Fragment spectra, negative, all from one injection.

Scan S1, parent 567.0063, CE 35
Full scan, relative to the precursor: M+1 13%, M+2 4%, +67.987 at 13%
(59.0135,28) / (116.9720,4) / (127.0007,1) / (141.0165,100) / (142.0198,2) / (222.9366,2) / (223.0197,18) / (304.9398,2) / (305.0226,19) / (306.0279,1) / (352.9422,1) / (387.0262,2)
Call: Reads as salt cluster ion (C12H21O16PNa5-). RT = 454 s

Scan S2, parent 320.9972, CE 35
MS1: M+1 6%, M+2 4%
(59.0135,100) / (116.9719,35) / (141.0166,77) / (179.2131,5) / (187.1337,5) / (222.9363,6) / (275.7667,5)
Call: Reads as salt cluster ion (C8H12O8Na2K-). RT = 460 s

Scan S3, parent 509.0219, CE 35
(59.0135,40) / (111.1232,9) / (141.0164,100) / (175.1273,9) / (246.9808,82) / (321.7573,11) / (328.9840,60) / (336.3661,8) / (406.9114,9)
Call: Reads as salt cluster ion (C12H19O13Na6-). The spectrum may be mixed. RT = 458 s

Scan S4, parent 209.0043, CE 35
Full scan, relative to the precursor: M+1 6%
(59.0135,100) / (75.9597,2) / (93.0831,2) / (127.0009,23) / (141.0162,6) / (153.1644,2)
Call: Reads as salt cluster ion (C5H7O6Na2-). RT = 457 s

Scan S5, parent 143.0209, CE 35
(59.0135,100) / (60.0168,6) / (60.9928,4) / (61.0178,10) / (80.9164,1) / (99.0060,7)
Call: Tentative composition C3H3N4O3-. The spectrum may be mixed. RT = 461 s

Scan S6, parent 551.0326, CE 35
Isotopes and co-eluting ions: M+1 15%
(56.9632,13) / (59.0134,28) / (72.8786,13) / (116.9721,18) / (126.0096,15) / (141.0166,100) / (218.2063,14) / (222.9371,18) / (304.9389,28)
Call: Reads as salt cluster ion (C14H21O14Na6-). This scan alone may not settle the call. RT = 458 s

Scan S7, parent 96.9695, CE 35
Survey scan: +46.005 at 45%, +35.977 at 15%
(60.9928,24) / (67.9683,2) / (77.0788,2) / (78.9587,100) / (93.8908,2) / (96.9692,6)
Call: Reads as inorganic or metal-containing ion. RT = 459 s

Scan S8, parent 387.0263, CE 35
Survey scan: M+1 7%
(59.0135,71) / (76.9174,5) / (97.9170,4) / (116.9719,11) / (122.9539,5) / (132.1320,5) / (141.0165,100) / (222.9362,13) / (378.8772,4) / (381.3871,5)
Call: Reads as salt cluster ion (C10H15O10Na4-). RT = 459 s

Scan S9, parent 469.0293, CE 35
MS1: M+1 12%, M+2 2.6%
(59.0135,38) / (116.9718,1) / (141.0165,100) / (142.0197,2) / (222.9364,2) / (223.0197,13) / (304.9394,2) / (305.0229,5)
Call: Reads as salt cluster ion (C12H18O12Na5-). RT = 456 s

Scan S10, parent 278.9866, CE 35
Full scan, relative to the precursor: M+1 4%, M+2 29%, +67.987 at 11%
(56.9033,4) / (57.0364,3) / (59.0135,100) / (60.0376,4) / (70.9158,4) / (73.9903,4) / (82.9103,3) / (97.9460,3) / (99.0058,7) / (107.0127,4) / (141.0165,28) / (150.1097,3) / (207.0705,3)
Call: Reads as salt cluster ion (C4H10O9PNa2-). RT = 463 s

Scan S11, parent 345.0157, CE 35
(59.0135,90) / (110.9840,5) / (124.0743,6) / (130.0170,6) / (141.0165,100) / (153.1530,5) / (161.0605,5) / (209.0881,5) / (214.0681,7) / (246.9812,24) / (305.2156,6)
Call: Reads as salt cluster ion (C8H13O9Na4-). The spectrum may be mixed. RT = 461 s

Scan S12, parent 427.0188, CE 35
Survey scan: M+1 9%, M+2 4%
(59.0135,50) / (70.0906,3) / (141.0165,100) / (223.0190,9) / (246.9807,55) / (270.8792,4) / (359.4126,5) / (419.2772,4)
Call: Reads as salt cluster ion (C10H16O11Na5-). RT = 457 s

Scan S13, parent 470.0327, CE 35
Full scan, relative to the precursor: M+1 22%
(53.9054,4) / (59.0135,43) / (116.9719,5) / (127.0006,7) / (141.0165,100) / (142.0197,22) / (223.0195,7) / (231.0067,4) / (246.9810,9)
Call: Reads as magnesium adduct ion (MgC18H15O12Na-). RT = 456 s

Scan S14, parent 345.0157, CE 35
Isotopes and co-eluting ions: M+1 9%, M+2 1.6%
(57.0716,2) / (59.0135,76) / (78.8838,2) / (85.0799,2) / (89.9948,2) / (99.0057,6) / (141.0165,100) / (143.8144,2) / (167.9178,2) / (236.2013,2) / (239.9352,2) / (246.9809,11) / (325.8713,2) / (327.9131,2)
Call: Reads as salt cluster ion (C8H13O9Na4-). RT = 457 s

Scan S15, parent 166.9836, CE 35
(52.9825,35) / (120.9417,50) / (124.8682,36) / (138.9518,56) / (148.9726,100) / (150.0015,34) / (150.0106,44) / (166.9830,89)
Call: Reads as inorganic or metal-containing ion. This scan alone may not settle the call. RT = 462 s

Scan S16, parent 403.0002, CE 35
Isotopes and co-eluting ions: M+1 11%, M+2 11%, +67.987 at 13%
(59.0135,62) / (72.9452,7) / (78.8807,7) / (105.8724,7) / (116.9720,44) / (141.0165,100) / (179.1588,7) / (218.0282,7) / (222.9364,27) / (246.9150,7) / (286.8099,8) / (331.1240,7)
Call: Reads as salt cluster ion (C8H15O12PNa3-). RT = 458 s

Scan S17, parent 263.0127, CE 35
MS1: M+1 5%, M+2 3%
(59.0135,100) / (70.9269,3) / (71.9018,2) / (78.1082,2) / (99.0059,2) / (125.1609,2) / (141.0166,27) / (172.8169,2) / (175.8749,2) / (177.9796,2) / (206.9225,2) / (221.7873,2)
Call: Reads as salt cluster ion (C6H10O7Na3-). RT = 461 s

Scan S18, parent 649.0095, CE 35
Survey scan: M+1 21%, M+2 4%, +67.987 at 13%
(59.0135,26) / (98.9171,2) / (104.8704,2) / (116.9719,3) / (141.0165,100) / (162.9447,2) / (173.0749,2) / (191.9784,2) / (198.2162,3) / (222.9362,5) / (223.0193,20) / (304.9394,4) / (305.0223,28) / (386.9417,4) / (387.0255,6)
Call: Reads as salt cluster ion (C14H24O18PNa6-). RT = 455 s

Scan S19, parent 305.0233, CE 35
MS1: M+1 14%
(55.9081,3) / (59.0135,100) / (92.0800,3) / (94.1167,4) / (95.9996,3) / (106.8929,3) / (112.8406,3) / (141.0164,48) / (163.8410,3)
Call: Reads as salt cluster ion (C8H12O8Na3-). RT = 461 s

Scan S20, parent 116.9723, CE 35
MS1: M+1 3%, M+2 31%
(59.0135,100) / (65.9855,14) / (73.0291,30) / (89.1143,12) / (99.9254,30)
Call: No annotation. RT = 461 s

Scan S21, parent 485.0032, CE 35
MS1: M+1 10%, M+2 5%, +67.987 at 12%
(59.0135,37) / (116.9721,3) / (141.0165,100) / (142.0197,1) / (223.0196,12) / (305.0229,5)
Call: Reads as salt cluster ion (C12H18O12Na4K-). RT = 454 s

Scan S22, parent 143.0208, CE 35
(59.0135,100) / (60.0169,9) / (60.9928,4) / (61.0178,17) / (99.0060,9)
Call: Tentative composition C3H3N4O3-. The spectrum may be mixed. RT = 456 s

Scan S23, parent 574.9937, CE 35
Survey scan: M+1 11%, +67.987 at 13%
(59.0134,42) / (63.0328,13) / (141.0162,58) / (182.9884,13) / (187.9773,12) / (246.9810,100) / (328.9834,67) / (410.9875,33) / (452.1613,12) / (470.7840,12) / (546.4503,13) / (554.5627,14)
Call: Reads as inorganic or metal-containing ion. This scan alone may not settle the call. RT = 458 s

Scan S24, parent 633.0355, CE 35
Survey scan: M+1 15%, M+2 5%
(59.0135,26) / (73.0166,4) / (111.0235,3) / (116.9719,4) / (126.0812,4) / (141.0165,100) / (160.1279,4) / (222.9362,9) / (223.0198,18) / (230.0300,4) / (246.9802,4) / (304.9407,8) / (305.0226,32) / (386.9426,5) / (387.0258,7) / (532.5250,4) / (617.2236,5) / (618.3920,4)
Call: Reads as salt cluster ion (C16H24O16Na7-). RT = 456 s

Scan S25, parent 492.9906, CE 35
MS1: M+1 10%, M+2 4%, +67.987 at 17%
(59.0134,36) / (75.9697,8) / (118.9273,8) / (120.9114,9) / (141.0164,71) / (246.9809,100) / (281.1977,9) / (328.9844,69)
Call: Reads as inorganic or metal-containing ion. RT = 458 s

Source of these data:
Species: Vibrio cholerae
Acquired on: Thermo Fusion Orbitrap
Strain: N16961 background
Material: bacterial cells
Method: hilic neg
Sample: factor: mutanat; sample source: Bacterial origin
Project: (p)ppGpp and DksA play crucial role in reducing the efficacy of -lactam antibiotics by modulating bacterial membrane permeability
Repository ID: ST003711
